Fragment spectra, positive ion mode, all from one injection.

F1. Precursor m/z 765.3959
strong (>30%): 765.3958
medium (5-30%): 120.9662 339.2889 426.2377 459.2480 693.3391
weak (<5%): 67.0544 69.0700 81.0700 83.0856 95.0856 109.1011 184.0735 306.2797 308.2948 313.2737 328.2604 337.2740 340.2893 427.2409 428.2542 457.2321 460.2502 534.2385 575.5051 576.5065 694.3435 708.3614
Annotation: Small ions: 109.1011 C8H13+, 95.0856 C7H11+, 83.0856 C6H11+, 81.0700 C6H9+, 69.0700 C5H9+, 67.0544 C5H7+. RT = 7.7 min

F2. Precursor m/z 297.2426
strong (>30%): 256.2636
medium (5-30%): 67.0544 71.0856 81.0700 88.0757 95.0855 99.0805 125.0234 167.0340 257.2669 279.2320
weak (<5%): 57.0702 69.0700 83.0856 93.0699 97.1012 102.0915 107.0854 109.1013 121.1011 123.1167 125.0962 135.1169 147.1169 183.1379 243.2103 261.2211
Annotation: Ion formula C18H33O3+; adduct and structure open. Much of the strong signal is not assigned to this ion. RT = 7.7 min

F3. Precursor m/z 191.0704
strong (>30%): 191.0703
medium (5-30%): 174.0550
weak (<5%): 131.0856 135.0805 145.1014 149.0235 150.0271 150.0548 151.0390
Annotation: Reads as calcium adduct ion (CaC5H15N2O3+). A better scan would help confirm this. Estimated probability 0.73. RT = 7.7 min

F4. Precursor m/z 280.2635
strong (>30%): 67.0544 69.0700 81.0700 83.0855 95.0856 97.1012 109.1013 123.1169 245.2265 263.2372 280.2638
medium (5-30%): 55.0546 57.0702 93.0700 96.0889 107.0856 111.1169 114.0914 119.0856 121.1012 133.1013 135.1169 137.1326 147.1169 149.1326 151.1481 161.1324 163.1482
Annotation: Tentatively the lipid FA 18:2 amide (C18H33NO, [M+H]+). Estimated probability 0.66. RT = 7.8 min.
Peak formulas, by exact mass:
280.2638: C18H34NO+ (precursor)
263.2372: C18H31O+ (NH3 lost)
245.2265: C18H29+ (H2O + NH3 lost)
163.1482: C12H19+ (C6H15NO lost)
151.1481: C11H19+ (C7H15NO lost)
149.1326: C11H17+ (C7H17NO lost)
147.1169: C11H15+ (C7H19NO lost)
137.1326: C10H17+ (C8H17NO lost)
135.1169: C10H15+ (C8H19NO lost)
133.1013: C10H13+ (C8H21NO lost)
123.1169: C9H15+ (C9H19NO lost)
119.0856: C9H11+ (C9H23NO lost)
114.0914: C6H12NO+ (C12H22 lost)
111.1169: C8H15+ (C10H19NO lost)
109.1013: C8H13+ (C10H21NO lost)
107.0856: C8H11+ (C10H23NO lost)
97.1012: C7H13+ (C11H21NO lost)
95.0856: C7H11+ (C11H23NO lost)
93.0700: C7H9+ (C11H25NO lost)
83.0855: C6H11+ (C12H23NO lost)
81.0700: C6H9+ (C12H25NO lost)
69.0700: C5H9+
67.0544: C5H7+
57.0702: C4H9+
55.0546: C4H7+

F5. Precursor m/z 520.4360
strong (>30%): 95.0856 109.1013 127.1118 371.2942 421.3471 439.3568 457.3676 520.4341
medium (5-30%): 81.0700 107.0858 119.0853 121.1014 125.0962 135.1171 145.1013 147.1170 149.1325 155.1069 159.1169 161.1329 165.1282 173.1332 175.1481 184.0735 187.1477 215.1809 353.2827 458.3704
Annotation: Best ion formula, uncertain: C32H58NO4+. Estimated probability 0.60. RT = 7.8 min.
Peak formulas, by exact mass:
520.4341: C32H58NO4+ (precursor)
457.3676: C30H49O3+ (C2H9NO lost)
439.3568: C30H47O2+ (C2H11NO2 lost)
421.3471: C30H45O+ (C2H13NO3 lost)
187.1477: C14H19+
184.0735: C9H12O4+•
175.1481: C13H19+
173.1332: C13H17+
165.1282: C11H17O+
161.1329: C12H17+
159.1169: C12H15+
155.1069: C9H15O2+
149.1325: C11H17+
147.1170: C11H15+
145.1013: C11H13+
135.1171: C10H15+
127.1118: C8H15O+
125.0962: C8H13O+
119.0853: C9H11+
109.1013: C8H13+
107.0858: C8H11+
95.0856: C7H11+
81.0700: C6H9+

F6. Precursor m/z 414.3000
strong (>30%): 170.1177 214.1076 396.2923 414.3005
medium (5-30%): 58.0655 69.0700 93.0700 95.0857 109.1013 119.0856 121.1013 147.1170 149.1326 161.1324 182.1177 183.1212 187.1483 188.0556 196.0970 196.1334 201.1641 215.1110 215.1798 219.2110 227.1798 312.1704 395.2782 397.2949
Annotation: Likely formula C26H39NO3 ([M+H]+, ion C26H40NO3+). RT = 7.8 min

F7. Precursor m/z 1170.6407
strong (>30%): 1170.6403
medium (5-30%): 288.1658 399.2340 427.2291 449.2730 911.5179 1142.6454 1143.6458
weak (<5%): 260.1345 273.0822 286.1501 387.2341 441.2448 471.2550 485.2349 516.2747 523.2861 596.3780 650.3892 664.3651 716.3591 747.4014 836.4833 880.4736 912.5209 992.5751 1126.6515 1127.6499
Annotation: Mass differences fit CO to 1142.6454, CO2 to 1126.6515. RT = 7.9 min

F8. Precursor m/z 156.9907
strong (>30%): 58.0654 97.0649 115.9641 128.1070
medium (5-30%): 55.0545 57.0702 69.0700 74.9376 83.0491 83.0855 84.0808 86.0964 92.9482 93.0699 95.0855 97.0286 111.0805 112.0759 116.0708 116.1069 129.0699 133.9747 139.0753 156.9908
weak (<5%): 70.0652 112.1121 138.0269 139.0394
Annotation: Unknown. RT = 7.9 min

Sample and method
Species: Alternaria
Acquired on: Q Exactive
Time: 3 weeks
Extract: ethyl acetate
Method: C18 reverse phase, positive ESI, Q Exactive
Material: fungal culture extract
Dataset: Chemical and Genetic Fungal Diversity
